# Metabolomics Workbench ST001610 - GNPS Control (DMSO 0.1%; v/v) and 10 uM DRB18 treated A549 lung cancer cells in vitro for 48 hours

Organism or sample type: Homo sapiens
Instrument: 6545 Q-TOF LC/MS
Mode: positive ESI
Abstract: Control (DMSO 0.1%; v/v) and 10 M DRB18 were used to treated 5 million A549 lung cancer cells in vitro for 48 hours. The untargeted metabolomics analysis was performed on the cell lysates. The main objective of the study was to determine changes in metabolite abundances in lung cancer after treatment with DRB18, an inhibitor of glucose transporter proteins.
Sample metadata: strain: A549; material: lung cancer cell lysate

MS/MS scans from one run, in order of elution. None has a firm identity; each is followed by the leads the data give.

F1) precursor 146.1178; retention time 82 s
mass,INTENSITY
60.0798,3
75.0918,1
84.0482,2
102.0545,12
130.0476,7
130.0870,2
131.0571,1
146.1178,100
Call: Ion formula probably C7H16NO2+. A better scan would help confirm this.
Peak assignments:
  60.0798 C3H10N+
  102.0545 C4H8NO2+
  130.0870 C6H12NO2+
  146.1178 precursor

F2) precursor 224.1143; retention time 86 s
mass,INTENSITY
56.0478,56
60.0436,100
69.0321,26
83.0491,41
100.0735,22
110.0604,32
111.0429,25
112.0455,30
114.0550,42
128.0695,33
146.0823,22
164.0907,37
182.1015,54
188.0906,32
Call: Ion formula C8H18NO6+; adduct and structure open. A better scan would help confirm this.

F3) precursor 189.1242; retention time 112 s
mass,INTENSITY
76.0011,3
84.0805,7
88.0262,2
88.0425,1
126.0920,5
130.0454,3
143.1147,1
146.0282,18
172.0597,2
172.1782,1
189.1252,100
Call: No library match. Formula: undetermined. By mass alone: 126.0920 C7H12NO+, 84.0805 C5H10N+. Possible markers: 84.0805 (lysine or pipecolate immonium).

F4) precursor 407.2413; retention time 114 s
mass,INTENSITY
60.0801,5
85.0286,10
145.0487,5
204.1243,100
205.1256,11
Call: Possibly a dimer of the ion at 204.1243. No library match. Formula: undetermined. By mass alone: 85.0286 C4H5O2+, 60.0801 C3H10N+.

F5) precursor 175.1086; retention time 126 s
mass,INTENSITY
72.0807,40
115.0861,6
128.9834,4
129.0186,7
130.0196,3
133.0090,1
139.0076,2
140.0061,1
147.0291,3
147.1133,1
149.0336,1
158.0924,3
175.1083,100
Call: Ion C7H15N2O3+, likely [M+H]+ of C7H14N2O3; structure open. Class: Carboxylic acids and derivatives.
Peak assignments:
  72.0807 C4H10N+
  115.0861 C5H11N2O+
  175.1083 precursor

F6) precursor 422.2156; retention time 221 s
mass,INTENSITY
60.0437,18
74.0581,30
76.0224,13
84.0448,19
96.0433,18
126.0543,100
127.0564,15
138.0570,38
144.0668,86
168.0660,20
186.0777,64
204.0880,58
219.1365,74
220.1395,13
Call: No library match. Formula: undetermined. By mass alone: 168.0660 C8H10NO3+, 84.0448 C4H6NO+, 60.0437 C2H6NO+. Possible markers: 84.0448 (glutamate or glutamine fragment).

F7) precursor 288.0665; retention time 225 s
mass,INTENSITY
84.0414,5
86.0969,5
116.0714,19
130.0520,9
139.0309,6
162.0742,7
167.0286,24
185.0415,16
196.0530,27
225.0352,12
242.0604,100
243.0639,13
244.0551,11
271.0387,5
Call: Ion C10H14N3O5S+, likely [M+H]+ of C10H13N3O5S; structure open. Class: Carboxylic acids and derivatives. A better scan would help confirm this.
Peak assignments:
  116.0714 C5H10NO2+
  196.0530 C8H10N3OS+
  242.0604 C9H12N3O3S+
  271.0387 C10H11N2O5S+

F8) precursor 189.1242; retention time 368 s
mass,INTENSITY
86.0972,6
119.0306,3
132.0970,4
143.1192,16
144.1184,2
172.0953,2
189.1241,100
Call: Ion formula C8H17N2O3+; adduct and structure open. A better scan would help confirm this.
